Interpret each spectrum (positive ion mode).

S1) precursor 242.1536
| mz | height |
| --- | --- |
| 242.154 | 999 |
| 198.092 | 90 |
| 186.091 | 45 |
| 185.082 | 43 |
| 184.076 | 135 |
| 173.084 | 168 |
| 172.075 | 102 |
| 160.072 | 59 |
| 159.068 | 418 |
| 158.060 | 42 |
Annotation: Mass differences fit C4H8 to 186.091. Formula candidates: C16H20NO+, score 0.96. The first would be C16H19NO as [M+H]+. If C16H20NO+: assigned ions: 198.092 C13H12NO+, 186.091 C12H12NO+, 184.076 C12H10NO+, 172.075 C11H10NO+, 158.060 C10H8NO+. tR 8.3 min.

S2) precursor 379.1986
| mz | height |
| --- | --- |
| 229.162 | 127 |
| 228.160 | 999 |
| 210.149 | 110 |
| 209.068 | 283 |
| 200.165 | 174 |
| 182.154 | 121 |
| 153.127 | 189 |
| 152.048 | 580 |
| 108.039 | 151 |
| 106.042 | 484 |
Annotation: Not annotated. tR 8.6 min.

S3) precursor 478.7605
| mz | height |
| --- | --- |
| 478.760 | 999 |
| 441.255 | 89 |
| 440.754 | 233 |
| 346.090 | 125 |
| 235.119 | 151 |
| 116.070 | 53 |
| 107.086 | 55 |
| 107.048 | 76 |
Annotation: Fragments with one fitting formula: 116.070 C5H10NO2+, 107.086 C8H11+. tR 8.8 min.

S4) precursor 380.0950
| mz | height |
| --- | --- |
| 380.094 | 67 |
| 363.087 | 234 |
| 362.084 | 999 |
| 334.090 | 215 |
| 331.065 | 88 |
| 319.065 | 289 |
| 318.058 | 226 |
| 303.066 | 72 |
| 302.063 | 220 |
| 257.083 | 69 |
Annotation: Likely formula C21H17NO4S ([M+H]+, ion C21H18NO4S+). (p = 0.86). tR 8.2 min.
Assigned peaks: 302.063 C19H12NOS+ (loss of C2H6O3) | 318.058 C19H12NO2S+ (loss of C2H6O2) | 319.065 C19H13NO2S+• | 334.090 C20H16NO2S+ (loss of CH2O2) | 362.084 C21H16NO3S+ (loss of H2O) | 380.094 precursor

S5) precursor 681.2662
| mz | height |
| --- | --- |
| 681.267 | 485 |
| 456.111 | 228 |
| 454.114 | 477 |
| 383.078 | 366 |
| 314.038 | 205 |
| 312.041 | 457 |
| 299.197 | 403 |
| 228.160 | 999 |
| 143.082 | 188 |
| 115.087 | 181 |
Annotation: Fragments with one fitting formula: 143.082 C6H11N2O2+, 115.087 C5H11N2O+. tR 9.1 min.

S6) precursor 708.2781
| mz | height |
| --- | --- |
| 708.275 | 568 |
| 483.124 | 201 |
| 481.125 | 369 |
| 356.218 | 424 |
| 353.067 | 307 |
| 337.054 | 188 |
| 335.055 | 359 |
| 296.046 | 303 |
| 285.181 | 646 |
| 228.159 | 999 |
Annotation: Formula candidates: C33H46N3O12S+, score 0.24. tR 8.9 min.

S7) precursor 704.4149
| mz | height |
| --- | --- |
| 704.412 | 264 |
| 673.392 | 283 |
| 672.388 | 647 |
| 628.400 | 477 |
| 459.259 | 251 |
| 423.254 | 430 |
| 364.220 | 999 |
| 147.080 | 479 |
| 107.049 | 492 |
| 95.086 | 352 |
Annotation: Mass differences fit CH4O to 672.388. Fragments with one fitting formula: 107.049 C7H7O+, 95.086 C7H11+. tR 9.1 min.

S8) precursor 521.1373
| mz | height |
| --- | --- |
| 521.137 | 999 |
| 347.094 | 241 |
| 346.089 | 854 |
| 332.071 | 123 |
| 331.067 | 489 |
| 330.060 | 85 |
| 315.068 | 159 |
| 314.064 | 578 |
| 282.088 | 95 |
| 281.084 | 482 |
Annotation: Formula candidates: C27H25N2O7S+, score 0.34. tR 9.0 min.

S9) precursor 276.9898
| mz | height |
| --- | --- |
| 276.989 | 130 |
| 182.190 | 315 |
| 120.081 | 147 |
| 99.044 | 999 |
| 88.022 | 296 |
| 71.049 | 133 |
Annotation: Fragments with one fitting formula: 71.049 C4H7O+. tR 9.0 min.

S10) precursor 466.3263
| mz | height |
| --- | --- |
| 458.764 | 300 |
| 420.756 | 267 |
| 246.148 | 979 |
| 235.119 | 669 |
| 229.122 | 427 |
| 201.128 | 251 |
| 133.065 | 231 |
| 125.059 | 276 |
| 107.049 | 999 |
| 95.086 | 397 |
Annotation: Fragments with one fitting formula: 125.059 C7H9O2+, 107.049 C7H7O+, 95.086 C7H11+. tR 8.8 min.

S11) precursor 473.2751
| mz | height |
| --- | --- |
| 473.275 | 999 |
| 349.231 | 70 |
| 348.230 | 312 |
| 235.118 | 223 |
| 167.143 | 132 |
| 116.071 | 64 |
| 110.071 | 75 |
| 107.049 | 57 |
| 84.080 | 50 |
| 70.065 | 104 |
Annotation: Fragments with one fitting formula: 167.143 C11H19O+, 110.071 C5H8N3+, 107.049 C7H7O+, 84.080 C5H10N+, 70.065 C4H8N+. Formula candidates: C25H37N4O5+, score 0.30. tR 8.2 min.

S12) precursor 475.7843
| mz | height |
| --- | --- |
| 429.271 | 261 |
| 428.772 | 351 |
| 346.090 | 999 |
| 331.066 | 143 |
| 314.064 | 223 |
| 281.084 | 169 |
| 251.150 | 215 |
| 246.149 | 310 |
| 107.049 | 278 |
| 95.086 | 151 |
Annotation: Fragments with one fitting formula: 107.049 C7H7O+, 95.086 C7H11+. tR 8.7 min.

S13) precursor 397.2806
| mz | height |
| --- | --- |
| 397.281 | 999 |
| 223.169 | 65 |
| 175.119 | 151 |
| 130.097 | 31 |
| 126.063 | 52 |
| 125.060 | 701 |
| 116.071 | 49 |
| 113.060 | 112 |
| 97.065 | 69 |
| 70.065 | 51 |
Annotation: Fragments with one fitting formula: 125.060 C7H9O2+, 113.060 C6H9O2+, 97.065 C6H9O+, 70.065 C4H8N+. Formula candidates: C20H37N4O4+, score 0.24. tR 8.6 min.

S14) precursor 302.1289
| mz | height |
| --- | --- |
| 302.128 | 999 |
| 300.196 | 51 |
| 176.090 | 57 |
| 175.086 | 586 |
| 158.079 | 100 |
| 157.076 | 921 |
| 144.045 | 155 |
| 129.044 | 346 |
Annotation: Fragments with one fitting formula: 157.076 C10H9N2+, 129.044 C8H5N2+. Formula candidates: C16H17FN3O2+, score 0.26; C19H16N3O+, score 0.19. tR 8.4 min.

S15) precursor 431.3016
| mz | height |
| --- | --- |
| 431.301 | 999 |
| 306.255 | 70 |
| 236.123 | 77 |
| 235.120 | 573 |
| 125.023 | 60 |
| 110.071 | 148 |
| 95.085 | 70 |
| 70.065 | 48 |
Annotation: Fragments with one fitting formula: 125.023 C6H5O3+, 110.071 C5H8N3+, 95.085 C7H11+, 70.065 C4H8N+. tR 8.8 min.

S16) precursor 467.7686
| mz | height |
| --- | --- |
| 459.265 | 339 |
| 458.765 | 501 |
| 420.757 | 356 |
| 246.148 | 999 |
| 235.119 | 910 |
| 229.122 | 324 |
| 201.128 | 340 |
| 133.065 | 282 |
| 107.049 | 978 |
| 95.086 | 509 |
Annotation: Fragments with one fitting formula: 107.049 C7H7O+, 95.086 C7H11+. tR 8.6 min.

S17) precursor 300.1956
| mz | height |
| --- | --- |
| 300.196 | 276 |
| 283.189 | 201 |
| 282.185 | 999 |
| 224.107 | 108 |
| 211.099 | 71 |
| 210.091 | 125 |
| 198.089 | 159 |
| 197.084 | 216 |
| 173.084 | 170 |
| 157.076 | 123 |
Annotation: Likely formula C19H25NO2 ([M+H]+, ion C19H26NO2+). Class: Quinolines and derivatives. This scan alone may not settle the call. (p = 0.89). tR 8.3 min.
Candidates for C19H25NO2 [M+H]+, with the chance of each: 0.05 2-[(E)-1-hydroxynon-2-enyl]-3-methyl-1H-quinolin-4-one, CCCCCCC=CC(O)c1[nH]c2ccccc2c(=O)c1C | 0.05 CCCCCC(O)C=CCc1[nH]c2ccccc2c(=O)c1C (in silico) | 0.90 something else
Assigned peaks: 173.084 C11H11NO+• | 197.084 C13H11NO+• | 282.185 C19H24NO+ (loss of H2O) | 300.196 precursor

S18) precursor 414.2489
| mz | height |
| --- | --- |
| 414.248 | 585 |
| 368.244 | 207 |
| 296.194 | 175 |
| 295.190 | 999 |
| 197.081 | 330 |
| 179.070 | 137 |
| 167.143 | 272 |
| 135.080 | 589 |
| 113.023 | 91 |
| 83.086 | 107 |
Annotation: Likely formula C21H35NO7 ([M+H]+, ion C21H36NO7+). (p = 0.76). tR 8.2 min.
Assigned peaks: 83.086 C6H11+ | 113.023 C5H5O3+ | 135.080 C9H11O+ | 167.143 C11H19O+ | 179.070 C10H11O3+ | 197.081 C10H13O4+ | 295.190 C17H27O4+ | 368.244 C20H34NO5+ (loss of CH2O2) | 414.248 precursor

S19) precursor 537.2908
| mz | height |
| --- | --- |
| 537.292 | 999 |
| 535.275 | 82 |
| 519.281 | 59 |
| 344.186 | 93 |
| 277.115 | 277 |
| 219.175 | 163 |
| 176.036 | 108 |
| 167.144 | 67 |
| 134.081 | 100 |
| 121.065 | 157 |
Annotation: Mass differences fit H2O to 519.281. Fragments with one fitting formula: 134.081 C5H12NO3+, 121.065 C8H9O+. tR 8.6 min.

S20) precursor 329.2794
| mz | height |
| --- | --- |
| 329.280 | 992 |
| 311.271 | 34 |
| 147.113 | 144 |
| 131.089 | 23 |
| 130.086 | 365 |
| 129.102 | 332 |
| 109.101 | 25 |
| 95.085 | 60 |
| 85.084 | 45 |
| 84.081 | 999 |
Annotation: Tentatively Lauroyl Lysine, CCCCCCCCCCCC(=O)NCCCCC(N)C(=O)O or a related isomer (C18H36N2O3, [M+H]+). Class: Carboxylic acids and derivatives. (p = 0.63). tR 8.8 min.
Candidates for C18H36N2O3 [M+H]+, with the chance of each: 0.63 Lauroyl Lysine, CCCCCCCCCCCC(=O)NCCCCC(N)C(=O)O | 0.10 Lys-C12:0, CCCCCCCCCCCC(=O)NC(CCCCN)C(=O)O | 0.27 something else
Assigned peaks: 84.081 C5H10N+ | 95.085 C7H11+ | 129.102 C6H13N2O+ | 130.086 C6H12NO2+ | 147.113 C6H15N2O2+ | 329.280 precursor

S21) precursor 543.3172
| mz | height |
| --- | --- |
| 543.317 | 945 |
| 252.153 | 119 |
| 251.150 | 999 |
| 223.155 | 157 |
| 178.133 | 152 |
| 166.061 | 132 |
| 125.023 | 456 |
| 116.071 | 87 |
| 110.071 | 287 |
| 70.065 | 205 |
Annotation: Fragments with one fitting formula: 125.023 C6H5O3+, 110.071 C5H8N3+, 70.065 C4H8N+. Formula candidates: C29H43N4O6+, score 0.10. tR 8.0 min.

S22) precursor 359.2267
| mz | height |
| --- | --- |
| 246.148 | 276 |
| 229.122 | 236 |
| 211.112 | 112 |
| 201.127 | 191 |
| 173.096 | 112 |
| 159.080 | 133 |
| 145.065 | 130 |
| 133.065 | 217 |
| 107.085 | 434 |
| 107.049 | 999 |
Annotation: Fragments with one fitting formula: 107.085 C8H11+, 107.049 C7H7O+. tR 8.1 min.

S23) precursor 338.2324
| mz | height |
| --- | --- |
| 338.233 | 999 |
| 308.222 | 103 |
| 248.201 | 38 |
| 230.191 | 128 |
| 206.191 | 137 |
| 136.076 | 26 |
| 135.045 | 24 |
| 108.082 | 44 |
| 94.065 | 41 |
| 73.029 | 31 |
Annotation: Ion formula probably C19H32NO4+. (p = 0.76). tR 8.3 min.
Assigned peaks: 73.029 C3H5O2+ | 94.065 C6H8N+ | 136.076 C8H10NO+ | 206.191 C14H24N+ | 248.201 C16H26NO+ (loss of C3H6O3) | 308.222 C18H30NO3+ (loss of CH2O) | 338.233 precursor

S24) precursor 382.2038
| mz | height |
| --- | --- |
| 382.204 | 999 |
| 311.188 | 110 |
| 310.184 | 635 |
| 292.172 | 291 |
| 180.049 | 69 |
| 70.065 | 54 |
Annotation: Formula candidates: C20H32NO4S+, score 0.63. The first would be C20H31NO4S as [M+H]+. If C20H32NO4S+: assigned ions: 310.184 C17H28NO2S+, 292.172 C17H26NOS+, 70.065 C4H8N+. tR 8.8 min.

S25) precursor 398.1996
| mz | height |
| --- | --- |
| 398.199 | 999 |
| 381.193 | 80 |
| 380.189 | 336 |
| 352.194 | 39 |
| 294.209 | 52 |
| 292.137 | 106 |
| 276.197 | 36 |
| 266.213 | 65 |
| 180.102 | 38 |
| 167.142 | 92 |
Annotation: Likely formula C20H31NO5S ([M+H]+, ion C20H32NO5S+). (p = 0.87). tR 9.0 min.
Assigned peaks: 167.142 C11H19O+ | 180.102 C10H14NO2+ | 292.137 C16H22NO2S+ | 352.194 C19H30NO3S+ (loss of CH2O2) | 380.189 C20H30NO4S+ (loss of H2O) | 398.199 precursor

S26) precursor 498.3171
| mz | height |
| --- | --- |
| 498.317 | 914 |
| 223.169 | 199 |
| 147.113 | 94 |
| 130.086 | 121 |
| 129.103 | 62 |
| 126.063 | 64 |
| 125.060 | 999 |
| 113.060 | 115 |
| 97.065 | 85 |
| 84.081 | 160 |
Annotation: Fragments with one fitting formula: 147.113 C6H15N2O2+, 130.086 C6H12NO2+, 125.060 C7H9O2+, 113.060 C6H9O2+, 97.065 C6H9O+, 84.081 C5H10N+. Formula candidates: C25H44N3O7+, score 0.14. tR 8.2 min.

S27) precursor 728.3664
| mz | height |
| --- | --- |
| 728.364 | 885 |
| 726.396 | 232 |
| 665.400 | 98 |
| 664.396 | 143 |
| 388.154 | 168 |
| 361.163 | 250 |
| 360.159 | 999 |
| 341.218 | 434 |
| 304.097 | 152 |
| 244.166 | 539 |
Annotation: No confident match or formula. tR 8.3 min.

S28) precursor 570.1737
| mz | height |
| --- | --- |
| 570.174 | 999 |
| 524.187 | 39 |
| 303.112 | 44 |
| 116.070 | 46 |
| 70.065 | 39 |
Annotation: [M+Na]+ of C23H37N3O6S3; probably Burkholdac B, CCC(C)C1NC(=O)C2CSSCCC=CC(CC(=O)NC(CCSC)C(=O)N2)OC(=O)CC1O or a near isomer. This scan alone may not settle the call. (p = 0.76). tR 8.1 min.
Candidates for C23H37N3O6S3 [M+Na]+, with the chance of each: 0.21 Burkholdac B, CCC(C)C1NC(=O)C2CSSCCC=CC(CC(=O)NC(CCSC)C(=O)N2)OC(=O)CC1O | 0.08 CSCCC1NC(=O)CC2C=CCCSSCC(NC1=O)C(=O)NC(CC(C)C)C(O)CC(=O)O2 | 0.71 something else
Assigned peaks: 70.065 C4H8N+ | 116.070 C5H10NO2+ | 524.187 C22H35N3NaO6S2+ (loss of CH2S) | 570.174 precursor

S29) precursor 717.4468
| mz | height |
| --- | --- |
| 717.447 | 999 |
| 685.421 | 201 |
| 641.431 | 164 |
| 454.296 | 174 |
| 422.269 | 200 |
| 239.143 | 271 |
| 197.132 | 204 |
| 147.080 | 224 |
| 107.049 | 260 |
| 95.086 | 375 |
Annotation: Mass differences fit CH4O to 685.421. Fragments with one fitting formula: 107.049 C7H7O+, 95.086 C7H11+. Formula candidates: C43H61N2O7+, score 0.11. tR 8.3 min.

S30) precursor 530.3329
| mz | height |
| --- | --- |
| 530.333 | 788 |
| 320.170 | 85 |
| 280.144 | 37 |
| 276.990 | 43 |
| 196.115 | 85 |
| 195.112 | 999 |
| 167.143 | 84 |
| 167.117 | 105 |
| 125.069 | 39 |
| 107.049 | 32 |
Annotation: Fragments with one fitting formula: 167.143 C11H19O+, 167.117 C9H15N2O+. tR 8.9 min.

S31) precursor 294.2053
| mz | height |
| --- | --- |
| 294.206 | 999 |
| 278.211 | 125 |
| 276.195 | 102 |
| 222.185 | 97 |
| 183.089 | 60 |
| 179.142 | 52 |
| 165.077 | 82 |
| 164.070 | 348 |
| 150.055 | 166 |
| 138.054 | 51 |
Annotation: Likely formula C17H27NO3 ([M+H]+, ion C17H28NO3+). (p = 0.86). tR 8.4 min.
Assigned peaks: 138.054 C7H8NO2+ | 150.055 C8H8NO2+ | 164.070 C9H10NO2+ | 179.142 C12H19O+ | 183.089 C9H13NO3+• | 222.185 C14H24NO+ (loss of C3H4O2) | 276.195 C17H26NO2+ (loss of H2O) | 294.206 precursor

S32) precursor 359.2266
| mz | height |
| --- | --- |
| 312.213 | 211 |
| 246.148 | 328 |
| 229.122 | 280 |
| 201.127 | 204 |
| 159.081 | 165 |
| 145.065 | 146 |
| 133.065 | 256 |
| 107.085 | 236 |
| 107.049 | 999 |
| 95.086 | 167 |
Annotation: Fragments with one fitting formula: 107.085 C8H11+, 107.049 C7H7O+, 95.086 C7H11+. tR 8.5 min.

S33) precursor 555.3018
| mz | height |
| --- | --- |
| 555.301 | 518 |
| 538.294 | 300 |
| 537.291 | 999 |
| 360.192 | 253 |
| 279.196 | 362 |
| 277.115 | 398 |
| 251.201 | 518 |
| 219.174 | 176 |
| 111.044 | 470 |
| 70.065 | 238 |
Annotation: Mass differences fit H2O to 537.291. Fragments with one fitting formula: 111.044 C6H7O2+, 70.065 C4H8N+. Formula candidates: C26H43N4O9+, score 0.47. tR 8.6 min.

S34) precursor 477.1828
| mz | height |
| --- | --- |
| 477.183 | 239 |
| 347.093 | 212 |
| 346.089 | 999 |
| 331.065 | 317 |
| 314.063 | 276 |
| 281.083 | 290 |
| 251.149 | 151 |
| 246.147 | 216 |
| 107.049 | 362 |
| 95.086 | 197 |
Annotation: Fragments with one fitting formula: 107.049 C7H7O+, 95.086 C7H11+. tR 8.7 min.

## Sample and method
Species: Burkholderia
Instrument: impact
Preparation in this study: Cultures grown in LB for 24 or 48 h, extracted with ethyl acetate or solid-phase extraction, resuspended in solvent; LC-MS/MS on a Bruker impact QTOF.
Sample: time: 48 h; strain: Burkholderia multivorans CF-1; extract: solid-phase extraction; medium: LB
Data set: Burkholderia trimethoprim LB
